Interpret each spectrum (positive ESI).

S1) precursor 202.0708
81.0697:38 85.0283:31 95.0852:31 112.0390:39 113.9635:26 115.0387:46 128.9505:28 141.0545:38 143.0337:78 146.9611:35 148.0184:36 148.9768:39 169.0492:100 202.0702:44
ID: Composition C8H12NO5+; not identified further. Estimated probability 0.93. It comes off at 0.1 min.
Peak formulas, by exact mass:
  202.0702 C8H12NO5+ precursor
  143.0337 C6H7O4+ (C2H5NO lost)
  141.0545 C7H9O3+ (CH3NO2 lost)
  115.0387 C5H7O3+ (C3H5NO2 lost)
  112.0390 C5H6NO2+ (C3H6O3 lost)
  95.0852 C7H11+
  85.0283 C4H5O2+
  81.0697 C6H9+

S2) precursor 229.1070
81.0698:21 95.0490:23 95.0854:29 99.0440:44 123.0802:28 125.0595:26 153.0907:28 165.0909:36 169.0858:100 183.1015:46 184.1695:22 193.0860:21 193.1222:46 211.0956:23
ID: C11H17O5+; most likely C11H16O5 as [M+H]+. No structure assigned. Estimated probability 0.88. It comes off at 2.6 min.
Peak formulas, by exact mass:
  211.0956 C11H15O4+ (H2O lost)
  193.0860 C11H13O3+ (2 H2O lost)
  183.1015 C10H15O3+ (CH2O2 lost)
  169.0858 C9H13O3+ (C2H4O2 lost)
  165.0909 C10H13O2+ (CH2O2 + H2O lost)
  153.0907 C9H13O2+ (C2H4O3 lost)
  125.0595 C7H9O2+
  123.0802 C8H11O+
  99.0440 C5H7O2+
  95.0854 C7H11+
  95.0490 C6H7O+
  81.0698 C6H9+

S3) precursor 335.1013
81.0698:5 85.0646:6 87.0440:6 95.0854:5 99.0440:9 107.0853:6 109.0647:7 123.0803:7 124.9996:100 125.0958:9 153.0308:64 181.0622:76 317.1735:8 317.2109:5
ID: Tentatively 2-diethoxyphosphoryloxyethyl diethyl phosphate, CCOP(=O)(OCC)OCCOP(=O)(OCC)OCC (C10H24O8P2, [M+H]+). Estimated probability 0.65. It comes off at 4.0 min.
Possible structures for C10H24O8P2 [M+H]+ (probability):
  2-diethoxyphosphoryloxyethyl diethyl phosphate, CCOP(=O)(OCC)OCCOP(=O)(OCC)OCC, p=0.65
  something else, p=0.35
Peak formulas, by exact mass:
  181.0622 C6H14O4P+
  153.0308 C4H10O4P+
  125.0958 C8H13O+
  124.9996 C2H6O4P+
  123.0803 C8H11O+
  109.0647 C7H9O+
  107.0853 C8H11+
  99.0440 C5H7O2+
  95.0854 C7H11+
  87.0440 C4H7O2+
  85.0646 C5H9O+
  81.0698 C6H9+

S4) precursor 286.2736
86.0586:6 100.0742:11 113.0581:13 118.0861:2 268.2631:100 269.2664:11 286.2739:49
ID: C17H36NO2+; most likely C17H35NO2 as [M+H]+. No structure assigned. A better scan would help confirm this. Estimated probability 0.83. It comes off at 5.7 min.
Peak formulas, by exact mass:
  286.2739 C17H36NO2+ precursor
  268.2631 C17H34NO+ (H2O lost)

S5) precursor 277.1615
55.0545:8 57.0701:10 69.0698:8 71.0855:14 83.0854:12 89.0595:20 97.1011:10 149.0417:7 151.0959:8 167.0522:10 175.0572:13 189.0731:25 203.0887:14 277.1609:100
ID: Ion formula probably C17H25OS+. A better scan would help confirm this. Estimated probability 0.73. It comes off at 6.0 min.
Peak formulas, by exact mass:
  277.1609 C17H25OS+ precursor
  203.0887 C13H15S+ (C4H10O lost)
  189.0731 C12H13S+ (C5H12O lost)
  175.0572 C11H11S+
  167.0522 C9H11OS+
  149.0417 C9H9S+
  97.1011 C7H13+
  83.0854 C6H11+
  71.0855 C5H11+
  69.0698 C5H9+
  57.0701 C4H9+
  55.0545 C4H7+

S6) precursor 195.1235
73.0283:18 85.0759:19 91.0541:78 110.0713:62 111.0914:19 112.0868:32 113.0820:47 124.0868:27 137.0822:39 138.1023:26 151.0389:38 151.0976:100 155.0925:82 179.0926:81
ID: Ion formula probably C9H15N4O+. This ion alone may not settle the call. Estimated probability 0.68. It comes off at 11.3 min.
Peak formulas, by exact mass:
  179.0926 C8H11N4O+ (CH4 lost)
  155.0925 C6H11N4O+ (C3H4 lost)
  151.0976 C7H11N4+ (C2H4O lost)
  138.1023 C7H12N3+ (C2H3NO lost)
  137.0822 C6H9N4+ (C3H6O lost)
  124.0868 C6H10N3+ (C3H5NO lost)
  113.0820 C4H9N4+ (C5H6O lost)
  112.0868 C5H10N3+ (C4H5NO lost)
  111.0914 C6H11N2+ (C3H4N2O lost)
  110.0713 C5H8N3+ (C4H7NO lost)
  91.0541 C7H7+
  85.0759 C4H9N2+

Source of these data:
Source given for the study: built environment
Mass spectrometer: Q Exactive
Sample: extract: 50% ethanol; method: C18 positive ESI Q Exactive Plus; material: wood surface swab; setting: office building; surface location: lounge2
Data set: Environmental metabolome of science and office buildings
Keywords: built environment
